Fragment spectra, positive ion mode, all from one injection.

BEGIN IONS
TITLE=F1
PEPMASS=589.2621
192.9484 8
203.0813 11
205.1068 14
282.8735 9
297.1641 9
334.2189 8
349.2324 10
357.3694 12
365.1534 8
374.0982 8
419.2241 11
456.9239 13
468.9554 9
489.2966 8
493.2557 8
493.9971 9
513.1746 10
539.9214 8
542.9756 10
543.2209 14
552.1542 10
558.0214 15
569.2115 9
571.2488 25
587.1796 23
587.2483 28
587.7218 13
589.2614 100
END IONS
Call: Ion formula probably C29H42NaO11+. Another ion of the same compound would help confirm this. It comes off at 2.6 min.

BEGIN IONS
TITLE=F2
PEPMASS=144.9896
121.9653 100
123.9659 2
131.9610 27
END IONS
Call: Reads as inorganic or metal-containing ion. (p = 0.80). It comes off at 7.9 min.

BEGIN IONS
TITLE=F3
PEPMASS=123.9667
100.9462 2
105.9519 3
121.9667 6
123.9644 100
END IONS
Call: Reads as inorganic or metal-containing ion. (p = 0.80). It comes off at 9.4 min.

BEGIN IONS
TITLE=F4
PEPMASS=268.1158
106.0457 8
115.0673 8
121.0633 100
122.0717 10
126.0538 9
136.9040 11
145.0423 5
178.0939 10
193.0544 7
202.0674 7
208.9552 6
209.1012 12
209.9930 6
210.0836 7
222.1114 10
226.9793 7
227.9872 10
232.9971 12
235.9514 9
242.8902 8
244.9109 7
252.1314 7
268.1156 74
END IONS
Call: Ion formula probably C11H19NNaO5+. Another ion of the same compound would help confirm this. It comes off at 0.6 min.

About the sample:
Organism: Homo sapiens
MS platform: maXis impact HD
This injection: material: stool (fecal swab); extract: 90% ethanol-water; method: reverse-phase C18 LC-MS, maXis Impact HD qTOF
Study: American Gut Phase 1 - Metabolomics
Tags: human, stool, fecal, metabolome
Accession: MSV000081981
